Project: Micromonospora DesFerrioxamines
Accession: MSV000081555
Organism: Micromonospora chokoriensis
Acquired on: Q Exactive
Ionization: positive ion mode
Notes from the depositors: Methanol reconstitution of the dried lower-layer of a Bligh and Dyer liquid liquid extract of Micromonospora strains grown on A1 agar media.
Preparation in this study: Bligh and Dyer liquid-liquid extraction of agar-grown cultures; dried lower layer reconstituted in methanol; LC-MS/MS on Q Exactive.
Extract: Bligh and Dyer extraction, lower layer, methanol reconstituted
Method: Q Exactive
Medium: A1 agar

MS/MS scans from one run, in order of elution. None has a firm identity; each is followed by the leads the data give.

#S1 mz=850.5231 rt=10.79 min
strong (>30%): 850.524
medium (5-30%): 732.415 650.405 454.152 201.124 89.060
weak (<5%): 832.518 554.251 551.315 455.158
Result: Low-mass fragments fit 89.060 C4H9O2+.

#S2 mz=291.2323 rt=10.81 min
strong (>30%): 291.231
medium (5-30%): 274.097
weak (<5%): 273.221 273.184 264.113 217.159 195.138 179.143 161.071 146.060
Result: Tentative composition C19H31O2+. This spectrum alone may not be enough to confirm it.

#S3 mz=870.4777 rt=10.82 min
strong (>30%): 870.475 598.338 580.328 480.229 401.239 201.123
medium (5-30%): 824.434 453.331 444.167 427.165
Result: Losses from the precursor: C2H6O to 824.434.

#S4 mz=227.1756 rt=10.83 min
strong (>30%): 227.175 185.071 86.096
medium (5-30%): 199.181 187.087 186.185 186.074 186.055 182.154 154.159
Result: C12H23N2O2+; most likely C12H22N2O2 as [M+H]+. No structure assigned. Likely class: Carboxylic acids and derivatives. Estimated probability 0.86.
Peaks: 227.175 C12H23N2O2+ (precursor); 199.181 C11H23N2O+; 182.154 C11H20NO+; 154.159 C10H20N+; 86.096 C5H12N+
Chance of each structure for C12H22N2O2 [M+H]+: Cyclo(L-leucyl-leucyl), CC(C)CC1NC(=O)C(CC(C)C)NC1=O (14%); cyclo(L-isoleucyl-isoleucyl), CCC(C)C1NC(=O)C(C(C)CC)NC1=O (6%); Cyclo-(Leu-Ile), CCC(C)C1N=C(O)C(CC(C)C)N=C1O (6%); 3,3,6,6-tetraethylpiperazine-2,5-dione, CCC1(CC)NC(=O)C(CC)(CC)NC1=O (3%); something else (71%)

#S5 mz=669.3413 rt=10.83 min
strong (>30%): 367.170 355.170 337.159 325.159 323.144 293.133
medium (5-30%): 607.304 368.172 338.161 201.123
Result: Ranked ion formulas (unconfirmed): C33H53N2O10S+, score 0.12.

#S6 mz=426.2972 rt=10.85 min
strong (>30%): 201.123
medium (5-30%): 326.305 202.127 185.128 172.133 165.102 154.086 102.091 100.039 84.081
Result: Ranked ion formulas (unconfirmed): C22H40N3O5+, score 0.09. Low-mass fragments fit 102.091 C5H12NO+, 100.039 C4H6NO2+, 84.081 C5H10N+.

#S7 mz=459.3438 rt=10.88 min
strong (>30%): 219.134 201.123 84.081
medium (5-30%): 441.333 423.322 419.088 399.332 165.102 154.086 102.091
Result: Ranked ion formulas (unconfirmed): C24H47N2O6+, score 0.69. If right, neutral C24H46N2O6, [M+H]+. Under C24H47N2O6+: main product ions: 441.333 C24H45N2O5+, 423.322 C24H43N2O4+, 219.134 C9H19N2O4+, 201.123 C9H17N2O3+, 165.102 C9H13N2O+, 154.086 C8H12NO2+, 102.091 C5H12NO+, 84.081 C5H10N+. Losses from the precursor: H2O to 441.333, 2 H2O to 423.322.

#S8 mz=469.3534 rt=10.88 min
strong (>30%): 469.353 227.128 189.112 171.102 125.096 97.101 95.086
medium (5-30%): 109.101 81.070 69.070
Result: Low-mass fragments fit 125.096 C8H13O+, 109.101 C8H13+, 97.101 C7H13+, 95.086 C7H11+, 81.070 C6H9+, 69.070 C5H9+.

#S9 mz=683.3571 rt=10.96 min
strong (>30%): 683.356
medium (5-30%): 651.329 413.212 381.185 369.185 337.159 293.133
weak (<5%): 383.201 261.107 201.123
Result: Losses from the precursor: CH4O to 651.329.

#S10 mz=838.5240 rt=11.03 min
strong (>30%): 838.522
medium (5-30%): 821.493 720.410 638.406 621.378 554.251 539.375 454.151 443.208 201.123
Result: No annotation.

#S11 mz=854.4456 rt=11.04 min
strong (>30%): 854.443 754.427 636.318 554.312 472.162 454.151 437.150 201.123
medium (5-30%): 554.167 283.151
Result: Unassigned.

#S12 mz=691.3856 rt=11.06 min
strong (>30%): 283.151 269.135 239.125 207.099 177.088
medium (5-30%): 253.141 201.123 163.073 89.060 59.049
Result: Low-mass fragments fit 89.060 C4H9O2+, 59.049 C3H7O+.

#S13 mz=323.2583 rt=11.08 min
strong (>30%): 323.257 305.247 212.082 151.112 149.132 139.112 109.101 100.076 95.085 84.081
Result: Losses from the precursor: H2O to 305.247. Low-mass fragments fit 149.132 C11H17+, 109.101 C8H13+, 95.085 C7H11+, 84.081 C5H10N+.

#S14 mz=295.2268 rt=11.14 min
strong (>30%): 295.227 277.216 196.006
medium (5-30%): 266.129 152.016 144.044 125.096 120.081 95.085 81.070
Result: Losses from the precursor: H2O to 277.216. Low-mass fragments fit 125.096 C8H13O+, 95.085 C7H11+, 81.070 C6H9+.

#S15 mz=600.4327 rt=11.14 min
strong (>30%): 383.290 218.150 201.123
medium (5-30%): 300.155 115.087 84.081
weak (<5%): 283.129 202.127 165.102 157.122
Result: Tentative composition C30H58N5O7+. Estimated probability 0.80.
Peaks: 383.290 C21H39N2O4+; 300.155 C13H22N3O5+; 283.129 C13H19N2O5+; 218.150 C9H20N3O3+; 201.123 C9H17N2O3+; 157.122 C9H17O2+; 115.087 C5H11N2O+; 84.081 C5H10N+
Chance of each structure for C30H54N4O7 [M+NH4]+: Bisu-14, O=C1CCCCCCCCCCCCC(=O)N(O)CCCCCNC(=O)CCC(=O)N(O)CCCCCNC(=O)C1 (30%); something else (70%)
